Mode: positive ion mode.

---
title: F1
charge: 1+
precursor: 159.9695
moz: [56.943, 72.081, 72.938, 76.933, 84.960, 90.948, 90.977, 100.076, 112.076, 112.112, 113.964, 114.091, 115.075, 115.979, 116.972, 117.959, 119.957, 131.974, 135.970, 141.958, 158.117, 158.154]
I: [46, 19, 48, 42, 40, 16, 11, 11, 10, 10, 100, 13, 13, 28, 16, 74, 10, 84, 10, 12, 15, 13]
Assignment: Likely inorganic or metal-containing ion. Confidence 0.65. Eluted at 1.6 min.

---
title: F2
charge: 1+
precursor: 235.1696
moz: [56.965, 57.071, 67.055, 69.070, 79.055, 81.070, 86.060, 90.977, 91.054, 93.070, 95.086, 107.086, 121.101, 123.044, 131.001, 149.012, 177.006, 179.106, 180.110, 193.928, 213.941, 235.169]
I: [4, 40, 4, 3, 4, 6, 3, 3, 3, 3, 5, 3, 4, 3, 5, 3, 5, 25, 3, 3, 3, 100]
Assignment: [M+H]+ of C15H22O2; a weak lead is 3,5-Ditert-butyl-4-hydroxybenzaldehyde, CC(C)(C)c1cc(C=O)cc(C(C)(C)C)c1O or something close to it. Confidence 0.51. Eluted at 1.6 min.
Structure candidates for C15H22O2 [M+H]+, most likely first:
29% 3,5-Ditert-butyl-4-hydroxybenzaldehyde, CC(C)(C)c1cc(C=O)cc(C(C)(C)C)c1O
12% 3,5-Di-tert-butylsalicylaldehyde, CC(C)(C)c1cc(C=O)c(O)c(C(C)(C)C)c1
59% other
Assigned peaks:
235.169: C15H23O2+ (precursor)
179.106: C11H15O2+
123.044: C7H7O2+
121.101: C9H13+
107.086: C8H11+
95.086: C7H11+
93.070: C7H9+
91.054: C7H7+
81.070: C6H9+
79.055: C6H7+
69.070: C5H9+
67.055: C5H7+
57.071: C4H9+

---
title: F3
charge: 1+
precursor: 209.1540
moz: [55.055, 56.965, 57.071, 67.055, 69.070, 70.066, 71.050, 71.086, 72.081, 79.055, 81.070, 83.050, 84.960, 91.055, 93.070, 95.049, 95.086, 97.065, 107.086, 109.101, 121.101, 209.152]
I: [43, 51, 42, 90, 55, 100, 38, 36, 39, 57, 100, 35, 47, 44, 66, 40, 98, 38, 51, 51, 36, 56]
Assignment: Fragments with one fitting formula: 121.101 C9H13+, 109.101 C8H13+, 107.086 C8H11+, 97.065 C6H9O+, 95.086 C7H11+, 95.049 C6H7O+, 93.070 C7H9+, 91.055 C7H7+, 83.050 C5H7O+, 81.070 C6H9+, 79.055 C6H7+, 72.081 C4H10N+, 71.086 C5H11+, 71.050 C4H7O+, 69.070 C5H9+, 67.055 C5H7+, 57.071 C4H9+, 55.055 C4H7+. Often a marker: 91.055 (benzyl or tropylium); isomers are possible. Eluted at 1.6 min.

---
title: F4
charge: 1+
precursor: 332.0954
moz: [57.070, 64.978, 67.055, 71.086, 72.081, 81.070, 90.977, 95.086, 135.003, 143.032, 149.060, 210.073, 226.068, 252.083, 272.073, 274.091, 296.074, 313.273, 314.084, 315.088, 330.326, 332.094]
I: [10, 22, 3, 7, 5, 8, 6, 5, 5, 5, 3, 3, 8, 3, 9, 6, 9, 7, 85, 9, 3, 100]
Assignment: [M+Na]+ of C11H19NO9; a weak lead is N-acetylneuraminate, CC(=O)NC1C(O)CC(O)(C(=O)O)OC1C(O)C(O)CO or something close to it. Confidence 0.59. Eluted at 1.6 min.
Structure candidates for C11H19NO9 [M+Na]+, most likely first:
19% N-acetylneuraminate, CC(=O)NC1C(O)CC(O)(C(=O)O)OC1C(O)C(O)CO
16% CC(=O)NC(C(O)C(O)CO)C1OC(O)(C(=O)O)CC1O
6% Aceneuramic acid, CC(=O)NC(C(O)CC(=O)C(=O)O)C(O)C(O)C(O)CO
5% CC(=O)NC(O)(CC(=O)C(=O)O)CC(O)C(O)C(O)CO
54% other
Assigned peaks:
332.094: C11H19NNaO9+ (precursor)
314.084: C11H17NNaO8+
274.091: C9H17NNaO7+
226.068: C8H13NNaO5+
143.032: C4H8NaO4+
95.086: C7H11+
81.070: C6H9+
72.081: C4H10N+
71.086: C5H11+
57.070: C4H9+

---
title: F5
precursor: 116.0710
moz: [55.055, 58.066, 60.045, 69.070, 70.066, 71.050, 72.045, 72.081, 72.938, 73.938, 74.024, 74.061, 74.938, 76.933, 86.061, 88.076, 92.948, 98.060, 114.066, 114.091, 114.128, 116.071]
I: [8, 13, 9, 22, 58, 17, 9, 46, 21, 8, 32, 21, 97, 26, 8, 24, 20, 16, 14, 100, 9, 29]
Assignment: Likely formula C5H9NO2 ([M+H]+, ion C5H10NO2+). Eluted at 1.7 min.

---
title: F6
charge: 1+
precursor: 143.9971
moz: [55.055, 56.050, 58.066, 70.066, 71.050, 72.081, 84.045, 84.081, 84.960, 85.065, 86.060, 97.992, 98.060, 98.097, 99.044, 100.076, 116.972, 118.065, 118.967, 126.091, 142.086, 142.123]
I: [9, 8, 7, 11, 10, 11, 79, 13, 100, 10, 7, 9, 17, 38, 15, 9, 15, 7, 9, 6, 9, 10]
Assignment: Likely inorganic or metal-containing ion. A better scan would help confirm this. Confidence 0.78. Eluted at 1.7 min.

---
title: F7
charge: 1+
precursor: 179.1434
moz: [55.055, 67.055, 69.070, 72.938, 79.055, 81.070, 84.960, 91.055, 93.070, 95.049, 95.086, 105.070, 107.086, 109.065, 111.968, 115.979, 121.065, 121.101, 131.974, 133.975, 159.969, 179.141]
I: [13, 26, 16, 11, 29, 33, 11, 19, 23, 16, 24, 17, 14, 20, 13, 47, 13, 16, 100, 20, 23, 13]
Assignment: Likely formula C12H18O ([M+H]+, ion C12H19O+). Confidence 0.80. Eluted at 1.7 min.
Assigned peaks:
179.141: C12H19O+ (precursor)
121.101: C9H13+
121.065: C8H9O+
109.065: C7H9O+
107.086: C8H11+
105.070: C8H9+
95.086: C7H11+
95.049: C6H7O+
93.070: C7H9+
91.055: C7H7+
81.070: C6H9+
79.055: C6H7+
69.070: C5H9+
67.055: C5H7+
55.055: C4H7+

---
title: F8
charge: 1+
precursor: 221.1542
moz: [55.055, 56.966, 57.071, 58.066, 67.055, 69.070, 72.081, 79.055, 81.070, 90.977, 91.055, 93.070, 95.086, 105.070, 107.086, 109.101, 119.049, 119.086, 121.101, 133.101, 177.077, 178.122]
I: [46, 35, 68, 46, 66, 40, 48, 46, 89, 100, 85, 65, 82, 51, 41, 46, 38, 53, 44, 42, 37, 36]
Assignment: Fragments with one fitting formula: 133.101 C10H13+, 121.101 C9H13+, 119.086 C9H11+, 109.101 C8H13+, 107.086 C8H11+, 105.070 C8H9+, 95.086 C7H11+, 93.070 C7H9+, 91.055 C7H7+, 81.070 C6H9+, 79.055 C6H7+, 72.081 C4H10N+, 69.070 C5H9+, 67.055 C5H7+, 58.066 C3H8N+, 57.071 C4H9+, 55.055 C4H7+. Often a marker: 91.055 (benzyl or tropylium); isomers are possible. Eluted at 1.7 min.

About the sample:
MS platform: Q Exactive Plus
Method: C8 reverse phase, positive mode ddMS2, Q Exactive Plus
Run type: standard
Dataset: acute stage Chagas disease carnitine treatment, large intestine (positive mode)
